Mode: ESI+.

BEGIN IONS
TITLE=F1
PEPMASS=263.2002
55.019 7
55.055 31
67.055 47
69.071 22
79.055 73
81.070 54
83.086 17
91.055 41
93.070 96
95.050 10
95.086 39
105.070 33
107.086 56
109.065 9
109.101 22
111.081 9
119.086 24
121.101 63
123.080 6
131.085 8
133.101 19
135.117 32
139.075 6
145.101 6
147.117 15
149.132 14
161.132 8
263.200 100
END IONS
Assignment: Tentatively the lipid FA 17:3;O (C17H28O3, [M+H-H2O]+). Confidence 0.56. Energy setting: 27.5.
Peak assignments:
55.019 C3H3O+
55.055 C4H7+
67.055 C5H7+
69.071 C5H9+
79.055 C6H7+
81.070 C6H9+
83.086 C6H11+
91.055 C7H7+
93.070 C7H9+
95.050 C6H7O+
95.086 C7H11+
105.070 C8H9+
107.086 C8H11+
109.065 C7H9O+
109.101 C8H13+
111.081 C7H11O+
119.086 C9H11+
121.101 C9H13+
123.080 C8H11O+
131.085 C10H11+
133.101 C10H13+
135.117 C10H15+
139.075 C8H11O2+
145.101 C11H13+
147.117 C11H15+
149.132 C11H17+
161.132 C12H17+
263.200 C17H27O2+ (precursor)

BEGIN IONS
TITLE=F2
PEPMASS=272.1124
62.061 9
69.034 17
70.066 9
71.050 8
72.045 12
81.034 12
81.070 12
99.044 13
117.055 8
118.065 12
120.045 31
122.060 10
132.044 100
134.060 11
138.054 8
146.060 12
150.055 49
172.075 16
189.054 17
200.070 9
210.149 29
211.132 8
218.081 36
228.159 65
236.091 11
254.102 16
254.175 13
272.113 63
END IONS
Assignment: [M+H]+ of C12H17NO6; best candidate, uncertain: O=C(O)c1ccccc1NCC(O)C(O)C(O)CO. Class: Benzene and substituted derivatives. Confidence 0.66. Energy setting: 27.5.
Peak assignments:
62.061 C2H8NO+
69.034 C4H5O+
70.066 C4H8N+
71.050 C4H7O+
72.045 C3H6NO+
81.034 C5H5O+
81.070 C6H9+
99.044 C5H7O2+
117.055 C5H9O3+
118.065 C8H8N+
120.045 C7H6NO+
122.060 C7H8NO+
132.044 C8H6NO+
134.060 C8H8NO+
138.054 C7H8NO2+
146.060 C9H8NO+
150.055 C8H8NO2+
172.075 C11H10NO+
189.054 C11H9O3+ (loss of CH9NO3)
200.070 C12H10NO2+ (loss of H8O4)
218.081 C12H12NO3+ (loss of 3 H2O)
236.091 C12H14NO4+ (loss of 2 H2O)
254.102 C12H16NO5+ (loss of H2O)
272.113 C12H18NO6+ (precursor)
Chance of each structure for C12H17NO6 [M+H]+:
O=C(O)c1ccccc1NCC(O)C(O)C(O)CO 66%
something else 34%

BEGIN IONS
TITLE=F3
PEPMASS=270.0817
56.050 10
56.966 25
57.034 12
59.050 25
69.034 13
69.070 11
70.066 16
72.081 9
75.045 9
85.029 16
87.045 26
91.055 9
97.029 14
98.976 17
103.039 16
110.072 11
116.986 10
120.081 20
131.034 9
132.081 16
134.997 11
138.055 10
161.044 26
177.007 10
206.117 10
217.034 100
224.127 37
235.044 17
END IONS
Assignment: Mass differences fit H2O + NH3 to 235.044. Low-mass fragments fit 161.044 C6H9O5+, 110.072 C5H8N3+, 103.039 C4H7O3+, 91.055 C7H7+, 87.045 C4H7O2+, 85.029 C4H5O2+, 72.081 C4H10N+, 70.066 C4H8N+. Often a marker: 70.066 (proline immonium); isomers are possible. Energy setting: 27.5.

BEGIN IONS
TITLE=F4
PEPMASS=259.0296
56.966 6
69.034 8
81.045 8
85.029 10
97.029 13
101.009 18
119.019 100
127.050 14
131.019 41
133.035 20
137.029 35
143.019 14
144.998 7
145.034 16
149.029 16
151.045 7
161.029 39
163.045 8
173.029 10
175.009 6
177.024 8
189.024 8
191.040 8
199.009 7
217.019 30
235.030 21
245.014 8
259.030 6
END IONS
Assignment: Mass differences fit C2H2O to 217.019. Energy setting: 27.5.

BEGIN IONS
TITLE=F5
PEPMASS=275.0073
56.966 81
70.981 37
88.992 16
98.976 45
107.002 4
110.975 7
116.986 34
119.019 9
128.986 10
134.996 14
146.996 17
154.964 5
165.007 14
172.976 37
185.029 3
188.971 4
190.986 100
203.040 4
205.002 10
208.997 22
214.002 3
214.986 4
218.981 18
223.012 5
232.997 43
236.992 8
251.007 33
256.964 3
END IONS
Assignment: Probably not a sample metabolite as such: calcium adduct ion, CaC8H11O8+. Confidence 0.62. Energy setting: 27.5.

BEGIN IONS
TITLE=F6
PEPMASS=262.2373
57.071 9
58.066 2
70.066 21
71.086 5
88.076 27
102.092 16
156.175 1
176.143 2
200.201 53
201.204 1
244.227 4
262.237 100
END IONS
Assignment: Likely 2-[2-(2-hydroxyethoxy)ethyl-octylamino]ethanol, CCCCCCCCN(CCO)CCOCCO (C14H31NO3, [M+H]+). Class: Organonitrogen compounds. Confidence 0.70. Energy setting: 27.5.
Peak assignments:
57.071 C4H9+ (piece *CCCC)
70.066 C4H8N+
71.086 C5H11+ (piece *CCCCC)
88.076 C4H10NO+
102.092 C5H12NO+
200.201 C12H26NO+ (piece *CCN(CCO)CCCCCCCC)
244.227 C14H30NO2+ (loss of H2O)
262.237 C14H32NO3+ (precursor)
Chance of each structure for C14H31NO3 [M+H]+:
2-[2-(2-hydroxyethoxy)ethyl-octylamino]ethanol, CCCCCCCCN(CCO)CCOCCO 70%
something else 30%

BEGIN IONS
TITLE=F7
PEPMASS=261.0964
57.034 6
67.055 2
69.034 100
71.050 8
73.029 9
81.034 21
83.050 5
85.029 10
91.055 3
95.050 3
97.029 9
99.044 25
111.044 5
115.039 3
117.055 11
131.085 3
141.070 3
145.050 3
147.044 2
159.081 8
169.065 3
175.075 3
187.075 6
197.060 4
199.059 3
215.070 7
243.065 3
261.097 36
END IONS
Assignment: Tentative composition C11H17O7+. Confidence 0.67. Energy setting: 27.5.
Peak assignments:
57.034 C3H5O+
69.034 C4H5O+
71.050 C4H7O+
73.029 C3H5O2+
81.034 C5H5O+
83.050 C5H7O+
85.029 C4H5O2+
97.029 C5H5O2+
99.044 C5H7O2+
111.044 C6H7O2+
117.055 C5H9O3+
261.097 C11H17O7+ (precursor)

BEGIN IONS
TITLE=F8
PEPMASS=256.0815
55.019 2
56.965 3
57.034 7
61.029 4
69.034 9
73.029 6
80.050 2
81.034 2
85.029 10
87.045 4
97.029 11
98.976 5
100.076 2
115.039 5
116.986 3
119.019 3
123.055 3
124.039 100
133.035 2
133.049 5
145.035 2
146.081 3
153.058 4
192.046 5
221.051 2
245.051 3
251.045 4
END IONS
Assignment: Likely ribosylnicotinic acid, O=C([O-])c1ccc[n+](C2OC(CO)C(O)C2O)c1 (C11H14NO6, [M]+). Confidence 0.79. Energy setting: 27.5.
Peak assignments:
57.034 C3H5O+
61.029 C2H5O2+
69.034 C4H5O+
73.029 C3H5O2+
85.029 C4H5O2+
87.045 C4H7O2+
97.029 C5H5O2+
115.039 C5H7O3+
124.039 C6H6NO2+ (piece *[n+]1cccc(C(=O)[O-])c1)
133.049 C5H9O4+ (piece *C1OC(CO)C(O)C1O)
Chance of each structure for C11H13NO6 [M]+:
ribosylnicotinic acid, O=C([O-])c1ccc[n+](C2OC(CO)C(O)C2O)c1 79%
something else 21%

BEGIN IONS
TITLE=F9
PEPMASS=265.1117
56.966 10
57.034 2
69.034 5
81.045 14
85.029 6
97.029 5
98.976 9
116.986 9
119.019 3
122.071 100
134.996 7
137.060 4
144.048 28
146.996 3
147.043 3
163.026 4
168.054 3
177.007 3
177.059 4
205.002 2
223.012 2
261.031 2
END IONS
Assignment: Formula candidates: C12H17N4OS+, score 0.11. Low-mass fragments fit 122.071 C6H8N3+, 85.029 C4H5O2+. Energy setting: 27.5.

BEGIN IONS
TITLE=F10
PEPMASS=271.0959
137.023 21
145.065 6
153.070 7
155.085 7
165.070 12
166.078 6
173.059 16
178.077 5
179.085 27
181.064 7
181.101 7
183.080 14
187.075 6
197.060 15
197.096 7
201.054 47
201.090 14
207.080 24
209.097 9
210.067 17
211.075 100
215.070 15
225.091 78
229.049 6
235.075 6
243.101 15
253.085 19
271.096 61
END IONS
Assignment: Tentative composition C16H15O4+. The call may need more than this one scan. Confidence 0.59. Energy setting: 27.5.
Peak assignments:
137.023 C7H5O3+
145.065 C10H9O+
153.070 C12H9+
155.085 C12H11+
165.070 C13H9+
173.059 C11H9O2+ (loss of C5H6O2)
179.085 C14H11+ (loss of C2H4O4)
181.064 C13H9O+ (loss of C3H6O3)
181.101 C14H13+ (loss of C2H2O4)
183.080 C13H11O+ (loss of C3H4O3)
187.075 C12H11O2+ (loss of C4H4O2)
197.060 C13H9O2+ (loss of C3H6O2)
197.096 C14H13O+ (loss of C2H2O3)
201.054 C12H9O3+ (loss of C4H6O)
201.090 C13H13O2+ (loss of C3H2O2)
207.080 C15H11O+ (loss of CH2O2 + H2O)
209.097 C15H13O+ (loss of CH2O3)
210.067 C14H10O2+•
211.075 C14H11O2+ (loss of C2H4O2)
215.070 C13H11O3+ (loss of C3H4O)
225.091 C15H13O2+ (loss of CH2O2)
229.049 C13H9O4+ (loss of C3H6)
235.075 C16H11O2+ (loss of 2 H2O)
243.101 C15H15O3+ (loss of CO)
253.085 C16H13O3+ (loss of H2O)
271.096 C16H15O4+ (precursor)

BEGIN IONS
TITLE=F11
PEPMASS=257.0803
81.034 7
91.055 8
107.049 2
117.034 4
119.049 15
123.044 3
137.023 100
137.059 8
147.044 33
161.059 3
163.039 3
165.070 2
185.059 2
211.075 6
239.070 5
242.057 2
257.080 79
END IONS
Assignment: Likely isoliquiritigenin, O=C(C=Cc1ccc(O)cc1)c1ccc(O)cc1O or a close isomer (C15H12O4, [M+H]+). Class: Linear 1,3-diarylpropanoids. Confidence 0.86. Energy setting: 27.5.
Peak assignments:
81.034 C5H5O+
91.055 C7H7+
117.034 C8H5O+
119.049 C8H7O+
137.023 C7H5O3+
137.059 C8H9O2+
147.044 C9H7O2+
211.075 C14H11O2+ (loss of CH2O2)
239.070 C15H11O3+ (loss of H2O)
257.080 C15H13O4+ (precursor)
Chance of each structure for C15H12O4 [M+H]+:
isoliquiritigenin, O=C(C=Cc1ccc(O)cc1)c1ccc(O)cc1O 42%
Liquiritigenin, O=C1CC(c2ccc(O)cc2)Oc2cc(O)ccc21 12%
something else 46%

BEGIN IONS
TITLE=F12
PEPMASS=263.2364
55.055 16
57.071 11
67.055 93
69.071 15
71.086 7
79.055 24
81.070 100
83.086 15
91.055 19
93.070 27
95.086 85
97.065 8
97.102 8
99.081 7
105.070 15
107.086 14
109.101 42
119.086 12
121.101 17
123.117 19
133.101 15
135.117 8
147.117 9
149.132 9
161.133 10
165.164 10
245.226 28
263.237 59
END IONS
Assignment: Ion formula C18H31O+; adduct and structure open. Confidence 1.00. Energy setting: 27.5.
Peak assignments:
55.055 C4H7+
57.071 C4H9+
67.055 C5H7+
69.071 C5H9+
71.086 C5H11+
79.055 C6H7+
81.070 C6H9+
83.086 C6H11+
91.055 C7H7+
93.070 C7H9+
95.086 C7H11+
97.065 C6H9O+
97.102 C7H13+
99.081 C6H11O+
105.070 C8H9+
107.086 C8H11+
109.101 C8H13+
119.086 C9H11+
121.101 C9H13+
123.117 C9H15+
133.101 C10H13+
135.117 C10H15+
147.117 C11H15+
149.132 C11H17+
161.133 C12H17+
165.164 C12H21+ (loss of C6H10O)
245.226 C18H29+ (loss of H2O)
263.237 C18H31O+ (precursor)

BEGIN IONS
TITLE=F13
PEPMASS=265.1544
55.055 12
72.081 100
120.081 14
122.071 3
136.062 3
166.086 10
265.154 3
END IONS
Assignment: Likely Valylphenylalanine, CC(C)C(N)C(=O)NC(Cc1ccccc1)C(=O)O or a close isomer (C14H20N2O3, [M+H]+). Confidence 0.76. Energy setting: 27.5.
Peak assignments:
55.055 C4H7+
72.081 C4H10N+
120.081 C8H10N+
166.086 C9H12NO2+ (loss of C5H9NO)
265.154 C14H21N2O3+ (precursor)
Chance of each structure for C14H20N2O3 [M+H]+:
Valylphenylalanine, CC(C)C(N)C(=O)NC(Cc1ccccc1)C(=O)O 76%
something else 24%

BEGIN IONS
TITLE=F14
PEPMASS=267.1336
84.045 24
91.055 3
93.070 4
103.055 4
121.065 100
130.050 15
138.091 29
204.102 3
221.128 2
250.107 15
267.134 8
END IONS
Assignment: Likely gamma-glutamyltyramine, NC(CCC(=O)NCCc1ccc(O)cc1)C(=O)O (C13H18N2O4, [M+H]+). Confidence 0.72. Energy setting: 27.5.
Peak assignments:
84.045 C4H6NO+
93.070 C7H9+
121.065 C8H9O+ (piece *CCc1ccc(O)cc1)
130.050 C5H8NO3+ (piece *C(=O)CCC(N)C(=O)O)
138.091 C8H12NO+ (piece *NCCc1ccc(O)cc1)
250.107 C13H16NO4+ (loss of NH3)
267.134 C13H19N2O4+ (precursor)
Chance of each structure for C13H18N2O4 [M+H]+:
gamma-glutamyltyramine, NC(CCC(=O)NCCc1ccc(O)cc1)C(=O)O 72%
NC(=O)CCC(NCCc1ccc(O)cc1)C(=O)O 3%
something else 25%

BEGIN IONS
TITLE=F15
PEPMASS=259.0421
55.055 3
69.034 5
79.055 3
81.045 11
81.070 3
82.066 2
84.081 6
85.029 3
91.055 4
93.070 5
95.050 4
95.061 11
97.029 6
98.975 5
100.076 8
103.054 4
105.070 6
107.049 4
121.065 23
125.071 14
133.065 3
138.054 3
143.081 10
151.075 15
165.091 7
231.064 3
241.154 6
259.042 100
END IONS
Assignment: Low-mass fragments fit 121.065 C8H9O+, 107.049 C7H7O+, 105.070 C8H9+, 103.054 C8H7+, 97.029 C5H5O2+, 95.050 C6H7O+, 91.055 C7H7+, 85.029 C4H5O2+. Often a marker: 91.055 (benzyl or tropylium); isomers are possible. Energy setting: 27.5.

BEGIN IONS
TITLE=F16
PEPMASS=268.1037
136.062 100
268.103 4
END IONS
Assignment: Likely Adenosine, Nc1ncnc2c1ncn2C1OC(CO)C(O)C1O (C10H13N5O4, [M+H]+). Confidence 0.84. Energy setting: 27.5.
Peak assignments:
136.062 C5H6N5+ protonated adenine
268.103 C10H14N5O4+ (precursor)
Chance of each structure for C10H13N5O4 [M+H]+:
Adenosine, Nc1ncnc2c1ncn2C1OC(CO)C(O)C1O 84%
something else 16%

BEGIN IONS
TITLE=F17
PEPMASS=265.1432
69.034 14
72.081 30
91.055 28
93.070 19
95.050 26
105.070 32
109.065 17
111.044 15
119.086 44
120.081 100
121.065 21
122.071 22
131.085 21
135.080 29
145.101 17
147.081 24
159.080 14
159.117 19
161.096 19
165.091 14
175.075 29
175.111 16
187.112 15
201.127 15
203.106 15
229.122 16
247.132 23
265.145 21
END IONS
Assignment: Mass differences fit H2O to 247.132, 2 H2O to 229.122, CH2O2 + H2O to 201.127, C6H10O4 to 119.086. Low-mass fragments fit 159.117 C12H15+, 145.101 C11H13+, 135.080 C9H11O+, 131.085 C10H11+, 122.071 C6H8N3+, 121.065 C8H9O+, 120.081 C8H10N+, 119.086 C9H11+, 111.044 C6H7O2+, 109.065 C7H9O+, 105.070 C8H9+, 95.050 C6H7O+, 93.070 C7H9+, 91.055 C7H7+. Often a marker: 120.081 (phenylalanine immonium), 91.055 (benzyl or tropylium); isomers are possible. Energy setting: 27.5.

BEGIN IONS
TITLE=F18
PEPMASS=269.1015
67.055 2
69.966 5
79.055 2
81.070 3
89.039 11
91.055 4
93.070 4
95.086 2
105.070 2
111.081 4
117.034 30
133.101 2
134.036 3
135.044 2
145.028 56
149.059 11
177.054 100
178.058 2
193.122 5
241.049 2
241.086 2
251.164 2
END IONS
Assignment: [M+H]+ of C13H16O6; a weak lead is 1-feruloyl-glycerol, COc1cc(C=CC(=O)OCC(O)CO)ccc1O or something close to it. Class: Cinnamic acids and derivatives. Confidence 0.51. Energy setting: 27.5.
Peak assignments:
89.039 C7H5+
117.034 C8H5O+
145.028 C9H5O2+
149.059 C9H9O2+
177.054 C10H9O3+ (loss of C3H8O3)
Chance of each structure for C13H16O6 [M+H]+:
1-feruloyl-glycerol, COc1cc(C=CC(=O)OCC(O)CO)ccc1O 42%
something else 58%

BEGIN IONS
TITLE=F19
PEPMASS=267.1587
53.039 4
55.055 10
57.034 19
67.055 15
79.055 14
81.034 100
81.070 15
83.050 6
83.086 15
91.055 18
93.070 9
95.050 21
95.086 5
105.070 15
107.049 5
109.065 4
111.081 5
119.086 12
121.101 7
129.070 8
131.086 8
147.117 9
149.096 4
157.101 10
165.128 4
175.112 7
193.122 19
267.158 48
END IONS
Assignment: Ion C15H23O4+, likely [M+H]+ of C15H22O4; structure open. Confidence 0.75. Energy setting: 27.5.
Peak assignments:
55.055 C4H7+
57.034 C3H5O+
67.055 C5H7+
79.055 C6H7+
81.034 C5H5O+
81.070 C6H9+
83.050 C5H7O+
83.086 C6H11+
91.055 C7H7+
93.070 C7H9+
95.050 C6H7O+
95.086 C7H11+
105.070 C8H9+
107.049 C7H7O+
111.081 C7H11O+
119.086 C9H11+
121.101 C9H13+
129.070 C10H9+
131.086 C10H11+
147.117 C11H15+
149.096 C10H13O+
157.101 C12H13+
175.112 C12H15O+ (loss of C3H8O3)
193.122 C12H17O2+ (loss of C3H6O2)
267.158 C15H23O4+ (precursor)
Chance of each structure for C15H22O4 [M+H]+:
O=C(CCCCCCCc1ccco1)OCC1CO1 (in silico) 14%
something else 86%
